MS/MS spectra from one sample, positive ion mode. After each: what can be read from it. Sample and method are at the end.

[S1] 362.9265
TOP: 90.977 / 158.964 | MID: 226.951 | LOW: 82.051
Reads as salt cluster ion (C5H5O10Na6+). (p = 0.94). Observed at 504 s.

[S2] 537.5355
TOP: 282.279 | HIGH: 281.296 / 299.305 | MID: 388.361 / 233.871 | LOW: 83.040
Fragment formulas: 282.279 C18H36NO+, 281.296 C18H37N2+. [M+H]+ of C34H68N2O2; probably N-[2-(hexadecanoylamino)ethyl]hexadecanamide, CCCCCCCCCCCCCCCC(=O)NCCNC(=O)CCCCCCCCCCCCCCC or a near isomer. Likely class: Fatty Acyls. (p = 0.72). Observed at 525 s.
Ranked candidates for C34H68N2O2 [M+H]+: N-[2-(hexadecanoylamino)ethyl]hexadecanamide, CCCCCCCCCCCCCCCC(=O)NCCNC(=O)CCCCCCCCCCCCCCC 72%; 2-hexyl-N-[2-(2-hexyldecanoylamino)ethyl]decanamide, CCCCCCCCC(CCCCCC)C(=O)NCCNC(=O)C(CCCCCC)CCCCCCCC 4%; none of these 24%

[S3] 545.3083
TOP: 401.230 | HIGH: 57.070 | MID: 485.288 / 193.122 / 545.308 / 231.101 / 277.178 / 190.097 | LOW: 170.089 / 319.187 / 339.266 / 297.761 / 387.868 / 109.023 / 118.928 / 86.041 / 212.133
Losses from the precursor: C2H4O2 to 485.288. C29H46NaO8+; most likely C29H46O8 as [M+Na]+. No structure assigned. (p = 0.86). Observed at 502 s.

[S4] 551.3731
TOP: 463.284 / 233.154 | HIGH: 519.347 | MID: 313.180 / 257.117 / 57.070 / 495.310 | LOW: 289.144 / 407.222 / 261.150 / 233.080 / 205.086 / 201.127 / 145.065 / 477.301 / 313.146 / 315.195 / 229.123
Losses from the precursor: CH4O to 519.347. C35H51O5+; most likely C35H50O5 as [M+H]+. No structure assigned. (p = 0.71). Observed at 539 s.

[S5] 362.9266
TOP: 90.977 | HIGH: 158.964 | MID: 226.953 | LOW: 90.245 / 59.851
Reads as salt cluster ion (C5H5O10Na6+). (p = 0.94). Observed at 527 s.

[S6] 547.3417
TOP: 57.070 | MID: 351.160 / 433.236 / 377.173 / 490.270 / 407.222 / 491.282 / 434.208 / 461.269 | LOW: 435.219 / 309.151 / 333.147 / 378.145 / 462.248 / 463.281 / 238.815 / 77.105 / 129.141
Best ion formula, uncertain: C33H48NaO5+. Another ion of the same compound would help confirm this. (p = 0.56). Observed at 529 s.

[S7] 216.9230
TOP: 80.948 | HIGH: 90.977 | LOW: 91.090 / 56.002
Reads as inorganic or metal-containing ion. (p = 0.65). Observed at 539 s.

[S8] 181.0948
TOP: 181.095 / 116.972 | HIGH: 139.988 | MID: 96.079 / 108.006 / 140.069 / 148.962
Main product ions: 140.069 C5H11NNaO2+, 108.006 C3H3NNaO2+, 96.079 C4H11NNa+. Best ion formula, uncertain: C7H14N2NaO2+. Observed at 515 s.

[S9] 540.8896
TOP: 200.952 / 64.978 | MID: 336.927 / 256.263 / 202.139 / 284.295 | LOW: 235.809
Reads as inorganic or metal-containing ion. (p = 0.80). Observed at 530 s.

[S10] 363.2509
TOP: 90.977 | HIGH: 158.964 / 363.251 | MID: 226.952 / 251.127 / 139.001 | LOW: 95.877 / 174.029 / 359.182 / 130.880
Ion formula C20H36NaO4+; adduct and structure open. Much of the strong signal is not assigned to this ion. Observed at 521 s.

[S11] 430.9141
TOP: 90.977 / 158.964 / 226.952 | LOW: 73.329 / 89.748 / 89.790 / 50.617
Reads as salt cluster ion (C6H6O12Na7+). (p = 0.84). Observed at 526 s.

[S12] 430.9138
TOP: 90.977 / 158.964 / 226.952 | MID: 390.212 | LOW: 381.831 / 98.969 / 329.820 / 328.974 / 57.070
Reads as salt cluster ion (C6H6O12Na7+). (p = 0.84). Observed at 503 s.

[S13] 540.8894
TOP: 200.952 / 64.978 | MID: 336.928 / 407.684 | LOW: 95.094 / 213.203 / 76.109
Reads as inorganic or metal-containing ion. (p = 0.80). Observed at 507 s.

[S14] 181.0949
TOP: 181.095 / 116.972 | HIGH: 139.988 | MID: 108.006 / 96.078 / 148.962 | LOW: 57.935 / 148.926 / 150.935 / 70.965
Fragment formulas: 108.006 C3H3NNaO2+, 96.078 C4H11NNa+. Best ion formula, uncertain: C7H14N2NaO2+. Observed at 537 s.

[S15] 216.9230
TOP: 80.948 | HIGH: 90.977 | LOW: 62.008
Reads as salt cluster ion (C2H2O4ClNa4+). A better scan would help confirm this. (p = 0.95). Observed at 517 s.

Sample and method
Source given for the study: environmental samples
Acquired on: Q Exactive
Method: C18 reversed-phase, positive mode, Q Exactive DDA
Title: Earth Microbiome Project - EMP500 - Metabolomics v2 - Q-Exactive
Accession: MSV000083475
